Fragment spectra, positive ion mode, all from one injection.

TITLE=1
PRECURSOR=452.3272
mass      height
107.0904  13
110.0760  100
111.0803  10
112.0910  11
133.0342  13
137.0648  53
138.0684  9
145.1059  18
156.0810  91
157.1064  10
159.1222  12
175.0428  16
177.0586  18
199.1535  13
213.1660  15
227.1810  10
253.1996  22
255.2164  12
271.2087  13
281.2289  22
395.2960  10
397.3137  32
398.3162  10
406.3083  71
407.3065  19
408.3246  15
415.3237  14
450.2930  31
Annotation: Mass differences fit CH3NO to 407.3065. Observed at 4.6 min.

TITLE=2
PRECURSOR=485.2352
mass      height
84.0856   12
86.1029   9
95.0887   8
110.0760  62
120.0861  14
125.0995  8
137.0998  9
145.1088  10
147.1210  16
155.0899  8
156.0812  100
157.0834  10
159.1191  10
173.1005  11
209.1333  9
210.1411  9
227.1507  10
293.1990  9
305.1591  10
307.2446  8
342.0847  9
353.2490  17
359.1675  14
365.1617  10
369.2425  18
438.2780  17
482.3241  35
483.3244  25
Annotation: Ion formula probably C24H38O8P+. A better scan would help confirm this. Some main peaks are unassigned, so the spectrum may be mixed. Observed at 4.6 min.

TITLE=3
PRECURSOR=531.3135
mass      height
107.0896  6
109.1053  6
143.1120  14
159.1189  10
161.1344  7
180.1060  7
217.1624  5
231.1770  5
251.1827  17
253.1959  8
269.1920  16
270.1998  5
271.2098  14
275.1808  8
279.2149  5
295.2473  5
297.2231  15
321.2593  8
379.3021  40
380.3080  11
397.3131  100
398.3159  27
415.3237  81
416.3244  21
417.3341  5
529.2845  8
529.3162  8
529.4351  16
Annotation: Ion formula probably C27H48O8P+. A better scan would help confirm this. Observed at 4.8 min.

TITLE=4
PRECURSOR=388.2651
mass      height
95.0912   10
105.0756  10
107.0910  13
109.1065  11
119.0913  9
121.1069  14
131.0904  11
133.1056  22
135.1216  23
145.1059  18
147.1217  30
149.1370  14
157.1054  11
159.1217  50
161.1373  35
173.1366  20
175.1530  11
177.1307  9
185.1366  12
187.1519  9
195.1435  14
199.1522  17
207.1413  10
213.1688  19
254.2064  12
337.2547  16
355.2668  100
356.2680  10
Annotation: Tentative formulas, best first: C19H38N3O3S+ (75% of fragment height). Observed at 5.0 min.

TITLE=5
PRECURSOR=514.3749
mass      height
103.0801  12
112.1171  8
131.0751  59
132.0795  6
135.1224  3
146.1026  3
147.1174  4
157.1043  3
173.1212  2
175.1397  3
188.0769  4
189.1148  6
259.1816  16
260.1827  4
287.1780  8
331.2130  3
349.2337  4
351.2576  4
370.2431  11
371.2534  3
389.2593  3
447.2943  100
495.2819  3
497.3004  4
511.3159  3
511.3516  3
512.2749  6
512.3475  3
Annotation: Ion formula probably C28H52NO7+. Observed at 5.3 min.

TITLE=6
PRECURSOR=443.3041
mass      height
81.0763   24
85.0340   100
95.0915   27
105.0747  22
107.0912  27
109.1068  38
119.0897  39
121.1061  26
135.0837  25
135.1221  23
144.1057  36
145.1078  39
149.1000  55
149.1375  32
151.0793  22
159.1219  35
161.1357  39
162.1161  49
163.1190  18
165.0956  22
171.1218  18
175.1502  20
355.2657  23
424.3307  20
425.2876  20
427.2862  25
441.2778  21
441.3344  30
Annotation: By mass alone: 145.1078 C5H13N4O+. Observed at 5.9 min.

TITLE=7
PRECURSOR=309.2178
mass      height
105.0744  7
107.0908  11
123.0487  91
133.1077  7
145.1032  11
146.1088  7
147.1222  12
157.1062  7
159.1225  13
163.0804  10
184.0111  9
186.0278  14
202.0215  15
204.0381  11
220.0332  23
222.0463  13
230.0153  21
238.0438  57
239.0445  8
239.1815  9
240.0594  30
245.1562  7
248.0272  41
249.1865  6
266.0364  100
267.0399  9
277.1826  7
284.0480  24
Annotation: Likely calcium adduct ion: CaC11H33N4O3+. Observed at 6.3 min.

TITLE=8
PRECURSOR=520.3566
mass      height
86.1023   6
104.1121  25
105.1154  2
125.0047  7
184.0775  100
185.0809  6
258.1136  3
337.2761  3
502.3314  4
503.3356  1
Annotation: Tentative formulas, best first: C30H51NO4P+ (65% of fragment height). Observed at 6.5 min.

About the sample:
Organism: Mus musculus
Acquired on: impact
Material: feces
Health: healthy
Method: LC-MS C18 positive ESI, maXis Impact
Latitude and longitude as deposited: 32.84 N, 117.26 W
Infection phase: post
Extract: 50% methanol
Time: day 49 post-infection
Treatment: uninfected control
Keywords: Chagas, fecal, Trypanosoma cruzi
Accession: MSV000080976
